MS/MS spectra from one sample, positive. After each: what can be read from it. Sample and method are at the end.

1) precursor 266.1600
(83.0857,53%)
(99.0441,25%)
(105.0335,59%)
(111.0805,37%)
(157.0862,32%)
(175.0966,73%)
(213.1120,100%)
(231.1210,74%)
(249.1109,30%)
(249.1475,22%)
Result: A weak lead: MG 8:1;O2, C11H20O6, [M+NH4]+. It comes off at 1.9 min.
Annotated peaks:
213.1120 = C11H17O4+ (loss of 2 H2O + NH3)
175.0966 = C8H15O4+ (loss of C3H9NO2)
157.0862 = C8H13O3+
111.0805 = C7H11O+
105.0335 = C7H5O+
99.0441 = C5H7O2+
83.0857 = C6H11+

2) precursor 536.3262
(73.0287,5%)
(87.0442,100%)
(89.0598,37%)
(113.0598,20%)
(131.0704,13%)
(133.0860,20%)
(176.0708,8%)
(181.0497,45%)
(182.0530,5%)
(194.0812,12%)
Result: Ion C22H50NO13+, likely [M+NH4]+ of C22H46O13; structure open. A better scan would help confirm this. It comes off at 1.9 min.
Annotated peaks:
194.0812 = C10H12NO3+
181.0497 = C9H9O4+
176.0708 = C10H10NO2+
133.0860 = C6H13O3+
131.0704 = C6H11O3+
113.0598 = C6H9O2+
89.0598 = C4H9O2+
87.0442 = C4H7O2+
73.0287 = C3H5O2+

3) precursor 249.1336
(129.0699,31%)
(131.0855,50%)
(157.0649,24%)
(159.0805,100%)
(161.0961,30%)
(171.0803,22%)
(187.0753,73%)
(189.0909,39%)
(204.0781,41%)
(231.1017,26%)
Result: The ion is C11H21O6+. A better scan would help confirm this. It comes off at 1.9 min.

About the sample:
Sample origin: Homo sapiens
Acquired on: Q Exactive
Study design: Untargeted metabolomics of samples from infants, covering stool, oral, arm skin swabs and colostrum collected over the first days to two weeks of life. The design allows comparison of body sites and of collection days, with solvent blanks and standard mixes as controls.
Sample: method: C18 reverse phase, positive ESI, Q Exactive; extract: ethanol-water (9:1); time: day 2; material: oral cavity swab
